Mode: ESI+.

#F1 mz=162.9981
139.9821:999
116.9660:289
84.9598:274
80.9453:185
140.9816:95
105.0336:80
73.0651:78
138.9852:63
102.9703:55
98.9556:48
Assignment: Reads as inorganic or metal-containing ion. (p = 0.80). Eluted at 486 s.

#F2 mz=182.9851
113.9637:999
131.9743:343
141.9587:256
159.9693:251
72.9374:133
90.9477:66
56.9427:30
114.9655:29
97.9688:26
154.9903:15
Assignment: Reads as inorganic or metal-containing ion. (p = 0.80). Eluted at 487 s.

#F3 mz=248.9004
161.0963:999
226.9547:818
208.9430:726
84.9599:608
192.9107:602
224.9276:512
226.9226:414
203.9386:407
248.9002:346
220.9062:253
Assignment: Reads as inorganic or metal-containing ion. (p = 0.80). Eluted at 487 s.

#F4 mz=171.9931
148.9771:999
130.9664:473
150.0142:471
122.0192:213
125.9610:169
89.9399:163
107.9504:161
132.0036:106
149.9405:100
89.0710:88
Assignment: Reads as inorganic or metal-containing ion. This scan alone may not settle the call. (p = 0.78). Eluted at 487 s.

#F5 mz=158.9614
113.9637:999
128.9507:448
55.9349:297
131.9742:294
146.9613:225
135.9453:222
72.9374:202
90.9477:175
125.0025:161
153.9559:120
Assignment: Reads as inorganic or metal-containing ion. (p = 0.80). Eluted at 489 s.

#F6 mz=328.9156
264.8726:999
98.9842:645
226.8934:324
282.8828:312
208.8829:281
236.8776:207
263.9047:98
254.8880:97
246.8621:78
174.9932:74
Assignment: Reads as inorganic or metal-containing ion. (p = 0.80). Eluted at 489 s.

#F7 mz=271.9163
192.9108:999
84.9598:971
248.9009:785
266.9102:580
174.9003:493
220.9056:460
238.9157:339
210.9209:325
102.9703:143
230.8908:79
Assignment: Reads as inorganic or metal-containing ion. (p = 0.80). Eluted at 489 s.

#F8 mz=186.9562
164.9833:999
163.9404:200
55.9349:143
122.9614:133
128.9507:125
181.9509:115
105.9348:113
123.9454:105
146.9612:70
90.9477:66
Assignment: Reads as inorganic or metal-containing ion. (p = 0.80). Eluted at 489 s.

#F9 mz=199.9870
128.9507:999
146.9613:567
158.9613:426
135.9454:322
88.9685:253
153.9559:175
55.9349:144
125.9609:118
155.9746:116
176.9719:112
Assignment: Reads as inorganic or metal-containing ion. (p = 0.80). Eluted at 490 s.

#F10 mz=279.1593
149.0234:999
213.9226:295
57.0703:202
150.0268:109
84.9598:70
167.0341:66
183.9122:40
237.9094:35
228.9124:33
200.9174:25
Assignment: Ion C16H23O4+, likely [M+H]+ of C16H22O4; structure open. This scan alone may not settle the call. (p = 0.90). Eluted at 492 s.
Possible structures for C16H22O4 [M+H]+ (probability): Dibutyl phthalate, CCCCOC(=O)c1ccccc1C(=O)OCCCC, p=15%; Diisobutyl phthalate, CC(C)COC(=O)c1ccccc1C(=O)OCC(C)C, p=7%; Octyl hydrogen phthalate, CCCCCCCCOC(=O)c1ccccc1C(=O)O, p=6%; di-sec-butyl phthalate, CCC(C)OC(=O)c1ccccc1C(=O)OC(C)CC, p=4%; MEHP, CCCCC(CC)COC(=O)c1ccccc1C(=O)O, p=3%; something else, p=65%
Fragment ions: 57.0703 C4H9+; 149.0234 C8H5O3+; 167.0341 C8H7O4+

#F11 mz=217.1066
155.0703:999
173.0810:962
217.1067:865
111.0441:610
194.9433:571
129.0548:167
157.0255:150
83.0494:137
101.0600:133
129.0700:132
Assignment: Tentatively Lactone G (AA-DEG), O=C1CCCCC(=O)OCCOCCO1 (C10H16O5, [M+H]+). This scan alone may not settle the call. (p = 0.57). Eluted at 494 s.
Possible structures for C10H16O5 [M+H]+ (probability): Lactone G (AA-DEG), O=C1CCCCC(=O)OCCOCCO1, p=57%; something else, p=43%
Fragment ions: 83.0494 C5H7O+; 101.0600 C5H9O2+; 111.0441 C6H7O2+; 129.0548 C6H9O3+; 155.0703 C8H11O3+; 173.0810 C8H13O4+; 217.1067 C10H17O5+ (precursor)

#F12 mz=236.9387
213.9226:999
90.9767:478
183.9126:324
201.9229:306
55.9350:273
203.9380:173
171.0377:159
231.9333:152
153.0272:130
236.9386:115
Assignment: Reads as inorganic or metal-containing ion. (p = 0.80). Eluted at 495 s.

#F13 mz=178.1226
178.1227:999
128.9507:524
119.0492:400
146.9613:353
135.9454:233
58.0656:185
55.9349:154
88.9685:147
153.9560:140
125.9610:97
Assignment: Composition C11H16NO+; not identified further. This scan alone may not settle the call. Eluted at 495 s.

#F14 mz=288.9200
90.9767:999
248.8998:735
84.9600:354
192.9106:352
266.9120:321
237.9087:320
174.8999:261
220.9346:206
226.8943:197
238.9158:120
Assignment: Reads as inorganic or metal-containing ion. (p = 0.80). Eluted at 496 s.

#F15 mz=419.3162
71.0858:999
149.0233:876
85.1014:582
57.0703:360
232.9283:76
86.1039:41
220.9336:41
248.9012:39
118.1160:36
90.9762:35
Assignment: Ion C26H43O4+, likely [M+H]+ of C26H42O4; structure open. (p = 0.97). Eluted at 496 s.
Possible structures for C26H42O4 [M+H]+ (probability): Diisononyl phthalate, CC(C)CCCCCCOC(=O)c1ccccc1C(=O)OCCCCCCC(C)C, p=30%; Bis(3,5,5-trimethylhexyl) phthalate, CC(CCOC(=O)c1ccccc1C(=O)OCCC(C)CC(C)(C)C)CC(C)(C)C, p=5%; bis(2,4-dimethylheptyl) benzene-1,2-dicarboxylate, CCCC(C)CC(C)COC(=O)c1ccccc1C(=O)OCC(C)CC(C)CCC, p=3%; something else, p=62%
Fragment ions: 57.0703 C4H9+; 71.0858 C5H11+; 85.1014 C6H13+; 149.0233 C8H5O3+

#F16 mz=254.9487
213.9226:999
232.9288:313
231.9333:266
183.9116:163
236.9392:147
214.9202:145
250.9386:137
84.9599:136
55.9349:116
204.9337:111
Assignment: Reads as inorganic or metal-containing ion. (p = 0.80). Eluted at 497 s.

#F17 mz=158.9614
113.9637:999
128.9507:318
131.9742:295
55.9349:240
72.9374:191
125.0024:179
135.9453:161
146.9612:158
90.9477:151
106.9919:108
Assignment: Reads as inorganic or metal-containing ion. (p = 0.80). Eluted at 499 s.

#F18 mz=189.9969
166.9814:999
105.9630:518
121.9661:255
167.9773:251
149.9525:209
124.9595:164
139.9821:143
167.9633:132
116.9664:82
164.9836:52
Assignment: Reads as inorganic or metal-containing ion. (p = 0.80). Eluted at 499 s.

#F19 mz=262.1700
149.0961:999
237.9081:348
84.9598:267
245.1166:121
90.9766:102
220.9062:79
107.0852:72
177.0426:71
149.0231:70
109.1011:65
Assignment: By mass alone: 109.1011 C8H13+. No formula scored well. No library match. Eluted at 502 s.

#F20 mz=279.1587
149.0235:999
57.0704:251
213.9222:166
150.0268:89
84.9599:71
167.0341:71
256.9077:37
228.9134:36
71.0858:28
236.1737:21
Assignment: Ion C16H23O4+, likely [M+H]+ of C16H22O4; structure open. (p = 0.98). Eluted at 502 s.
Possible structures for C16H22O4 [M+H]+ (probability): Dibutyl phthalate, CCCCOC(=O)c1ccccc1C(=O)OCCCC, p=30%; Diisobutyl phthalate, CC(C)COC(=O)c1ccccc1C(=O)OCC(C)C, p=6%; something else, p=64%
Fragment ions: 57.0704 C4H9+; 149.0235 C8H5O3+; 167.0341 C8H7O4+

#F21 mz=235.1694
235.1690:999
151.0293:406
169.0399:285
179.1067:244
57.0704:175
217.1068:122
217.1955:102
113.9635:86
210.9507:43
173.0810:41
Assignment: Ion C15H23O2+, likely [M+H]+ of C15H22O2; structure open. Eluted at 504 s.

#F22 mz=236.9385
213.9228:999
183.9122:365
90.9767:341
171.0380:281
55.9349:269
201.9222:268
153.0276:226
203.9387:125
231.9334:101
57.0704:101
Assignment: Reads as inorganic or metal-containing ion. (p = 0.80). Eluted at 505 s.

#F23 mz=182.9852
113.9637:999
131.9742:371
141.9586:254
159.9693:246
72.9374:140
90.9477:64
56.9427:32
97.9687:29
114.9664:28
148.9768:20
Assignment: Reads as inorganic or metal-containing ion. (p = 0.80). Eluted at 507 s.

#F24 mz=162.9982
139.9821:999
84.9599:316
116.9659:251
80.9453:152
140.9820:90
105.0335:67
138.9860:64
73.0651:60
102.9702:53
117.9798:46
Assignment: Reads as inorganic or metal-containing ion. (p = 0.80). Eluted at 508 s.

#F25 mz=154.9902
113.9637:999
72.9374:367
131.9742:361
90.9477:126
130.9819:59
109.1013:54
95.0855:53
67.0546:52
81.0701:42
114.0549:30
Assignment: Reads as inorganic or metal-containing ion. (p = 0.80). Eluted at 508 s.

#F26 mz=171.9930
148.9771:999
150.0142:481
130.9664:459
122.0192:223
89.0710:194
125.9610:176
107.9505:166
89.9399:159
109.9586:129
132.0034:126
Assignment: Reads as inorganic or metal-containing ion. This scan alone may not settle the call. (p = 0.78). Eluted at 508 s.

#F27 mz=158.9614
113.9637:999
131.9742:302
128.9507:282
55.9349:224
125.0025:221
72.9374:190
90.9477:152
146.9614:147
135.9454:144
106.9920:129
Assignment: Reads as inorganic or metal-containing ion. (p = 0.80). Eluted at 509 s.

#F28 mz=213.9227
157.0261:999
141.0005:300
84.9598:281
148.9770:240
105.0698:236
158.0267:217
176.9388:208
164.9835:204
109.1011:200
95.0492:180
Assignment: No formula scored well. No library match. Eluted at 510 s.

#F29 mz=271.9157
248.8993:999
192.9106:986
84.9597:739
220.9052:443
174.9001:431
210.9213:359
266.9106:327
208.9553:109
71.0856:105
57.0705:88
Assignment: Reads as inorganic or metal-containing ion. (p = 0.80). Eluted at 510 s.

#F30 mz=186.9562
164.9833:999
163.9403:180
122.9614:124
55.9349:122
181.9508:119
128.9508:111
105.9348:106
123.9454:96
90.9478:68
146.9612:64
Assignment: Reads as inorganic or metal-containing ion. (p = 0.80). Eluted at 510 s.

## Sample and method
Species: Rattus norvegicus
Acquired on: Q Exactive
Sample metadata: material: feces
Project: ONR RatStudy
